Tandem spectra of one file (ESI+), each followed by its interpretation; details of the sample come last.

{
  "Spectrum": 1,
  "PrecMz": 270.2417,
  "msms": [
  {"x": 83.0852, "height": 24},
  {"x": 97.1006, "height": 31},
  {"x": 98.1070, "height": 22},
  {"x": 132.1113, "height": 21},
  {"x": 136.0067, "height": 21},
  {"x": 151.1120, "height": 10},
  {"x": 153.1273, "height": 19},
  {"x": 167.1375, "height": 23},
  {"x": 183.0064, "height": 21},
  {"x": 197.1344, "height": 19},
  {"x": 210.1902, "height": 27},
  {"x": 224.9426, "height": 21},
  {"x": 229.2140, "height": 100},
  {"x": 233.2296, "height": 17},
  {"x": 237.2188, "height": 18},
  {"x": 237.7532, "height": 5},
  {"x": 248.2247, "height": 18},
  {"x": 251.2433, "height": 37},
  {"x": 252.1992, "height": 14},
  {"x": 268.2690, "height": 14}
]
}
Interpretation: Ion formula probably C16H32NO2+. Some main peaks are unassigned, so the spectrum may be mixed. Retention 89 s.

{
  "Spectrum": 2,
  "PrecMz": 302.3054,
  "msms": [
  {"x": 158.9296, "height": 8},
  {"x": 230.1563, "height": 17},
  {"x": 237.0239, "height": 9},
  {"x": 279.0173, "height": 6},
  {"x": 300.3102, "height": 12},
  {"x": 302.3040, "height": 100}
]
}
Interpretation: Ion formula probably C18H40NO2+. Retention 320 s.

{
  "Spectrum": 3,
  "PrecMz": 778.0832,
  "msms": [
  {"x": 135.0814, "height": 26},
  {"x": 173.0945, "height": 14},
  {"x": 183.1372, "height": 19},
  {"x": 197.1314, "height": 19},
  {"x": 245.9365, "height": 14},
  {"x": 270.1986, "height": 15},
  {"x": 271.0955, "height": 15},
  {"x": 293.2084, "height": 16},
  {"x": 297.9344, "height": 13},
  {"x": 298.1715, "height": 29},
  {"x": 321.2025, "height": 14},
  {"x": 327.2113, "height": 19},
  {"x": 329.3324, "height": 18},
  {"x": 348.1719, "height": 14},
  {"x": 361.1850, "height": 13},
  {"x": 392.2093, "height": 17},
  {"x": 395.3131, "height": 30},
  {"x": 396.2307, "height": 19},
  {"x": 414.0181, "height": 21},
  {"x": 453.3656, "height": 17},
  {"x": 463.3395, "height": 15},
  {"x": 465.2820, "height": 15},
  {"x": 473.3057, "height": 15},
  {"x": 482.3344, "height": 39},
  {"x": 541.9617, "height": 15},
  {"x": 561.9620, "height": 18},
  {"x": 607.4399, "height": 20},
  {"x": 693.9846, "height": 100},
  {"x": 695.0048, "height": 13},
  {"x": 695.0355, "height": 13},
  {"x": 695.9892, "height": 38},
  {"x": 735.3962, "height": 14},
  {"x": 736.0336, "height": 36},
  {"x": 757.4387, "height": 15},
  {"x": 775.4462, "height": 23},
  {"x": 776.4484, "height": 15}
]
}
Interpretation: Mass differences fit C3H6 to 736.0336. Low-mass fragments fit 135.0814 C9H11O+. Retention 391 s.

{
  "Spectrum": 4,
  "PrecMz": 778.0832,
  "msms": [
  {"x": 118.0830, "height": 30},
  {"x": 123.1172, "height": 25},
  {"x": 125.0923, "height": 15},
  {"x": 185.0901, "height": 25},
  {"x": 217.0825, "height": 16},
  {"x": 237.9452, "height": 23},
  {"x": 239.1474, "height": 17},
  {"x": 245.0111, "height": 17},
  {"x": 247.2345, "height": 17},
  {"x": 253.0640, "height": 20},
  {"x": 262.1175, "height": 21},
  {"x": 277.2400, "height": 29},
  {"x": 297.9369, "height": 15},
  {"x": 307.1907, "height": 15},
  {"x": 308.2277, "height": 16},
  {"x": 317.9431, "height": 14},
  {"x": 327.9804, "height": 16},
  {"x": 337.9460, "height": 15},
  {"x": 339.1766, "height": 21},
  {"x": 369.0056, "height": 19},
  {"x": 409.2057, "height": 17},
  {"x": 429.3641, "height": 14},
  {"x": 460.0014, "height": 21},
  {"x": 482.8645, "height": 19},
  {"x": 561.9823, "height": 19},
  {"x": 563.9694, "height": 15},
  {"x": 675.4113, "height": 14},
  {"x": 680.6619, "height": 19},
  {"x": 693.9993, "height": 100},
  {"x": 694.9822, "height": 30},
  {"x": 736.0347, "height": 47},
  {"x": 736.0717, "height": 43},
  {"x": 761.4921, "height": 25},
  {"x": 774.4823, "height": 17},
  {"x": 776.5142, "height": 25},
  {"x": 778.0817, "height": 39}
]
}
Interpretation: Mass differences fit C2H2O to 736.0717, C3H6 to 736.0347. Low-mass fragments fit 123.1172 C9H15+. Retention 445 s.

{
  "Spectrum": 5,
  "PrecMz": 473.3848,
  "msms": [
  {"x": 83.0839, "height": 7},
  {"x": 106.0463, "height": 18},
  {"x": 125.1004, "height": 15},
  {"x": 135.1168, "height": 23, "label": "C10H15+"},
  {"x": 187.1626, "height": 8},
  {"x": 217.1419, "height": 36, "label": "C11H21O4+"},
  {"x": 239.0967, "height": 12},
  {"x": 240.2385, "height": 15},
  {"x": 271.1157, "height": 11},
  {"x": 305.3066, "height": 23},
  {"x": 313.2739, "height": 86, "label": "C19H37O3+"},
  {"x": 331.2822, "height": 31, "label": "C19H39O4+"},
  {"x": 343.7192, "height": 12},
  {"x": 412.3555, "height": 15},
  {"x": 413.2788, "height": 11},
  {"x": 413.3830, "height": 7},
  {"x": 454.5578, "height": 4},
  {"x": 455.3744, "height": 100, "label": "C27H51O5+ (loss of H2O)"},
  {"x": 456.3773, "height": 24},
  {"x": 457.3673, "height": 12},
  {"x": 471.3375, "height": 28}
]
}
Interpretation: Ion formula probably C27H53O6+. Retention 473 s.

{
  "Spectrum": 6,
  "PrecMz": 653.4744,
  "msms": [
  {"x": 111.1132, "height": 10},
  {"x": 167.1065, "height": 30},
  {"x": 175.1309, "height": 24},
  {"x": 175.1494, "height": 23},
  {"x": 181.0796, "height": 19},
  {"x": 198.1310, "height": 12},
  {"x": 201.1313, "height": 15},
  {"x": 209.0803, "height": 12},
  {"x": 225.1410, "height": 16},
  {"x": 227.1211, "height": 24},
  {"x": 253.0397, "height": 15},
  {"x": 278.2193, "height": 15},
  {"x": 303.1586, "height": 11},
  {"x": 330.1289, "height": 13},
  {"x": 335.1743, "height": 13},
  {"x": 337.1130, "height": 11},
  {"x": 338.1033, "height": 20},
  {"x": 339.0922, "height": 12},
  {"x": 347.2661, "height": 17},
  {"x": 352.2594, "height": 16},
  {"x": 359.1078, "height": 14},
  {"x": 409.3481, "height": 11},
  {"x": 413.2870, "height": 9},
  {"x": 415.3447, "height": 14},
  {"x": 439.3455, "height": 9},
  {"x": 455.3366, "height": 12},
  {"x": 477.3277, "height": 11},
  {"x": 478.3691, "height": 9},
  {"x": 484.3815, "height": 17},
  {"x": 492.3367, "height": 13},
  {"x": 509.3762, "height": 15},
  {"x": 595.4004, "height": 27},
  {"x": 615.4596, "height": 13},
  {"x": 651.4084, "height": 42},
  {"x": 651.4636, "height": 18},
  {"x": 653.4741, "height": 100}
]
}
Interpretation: Ion formula probably C39H66NaO6+. Another ion of the same compound would help confirm this. Retention 473 s.

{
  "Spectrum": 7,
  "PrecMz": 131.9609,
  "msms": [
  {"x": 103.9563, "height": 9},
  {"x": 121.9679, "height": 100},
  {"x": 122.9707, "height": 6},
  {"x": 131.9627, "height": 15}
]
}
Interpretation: Reads as inorganic or metal-containing ion. Confidence 0.80. Retention 520 s.

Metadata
Mass spectrometer: maXis
Study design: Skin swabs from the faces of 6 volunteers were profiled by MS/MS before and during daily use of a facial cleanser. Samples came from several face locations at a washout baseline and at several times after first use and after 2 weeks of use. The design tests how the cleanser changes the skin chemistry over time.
Sample metadata: run type: blank
Study: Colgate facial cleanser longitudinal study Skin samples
Keywords: Facial cleanser, skin, temporal
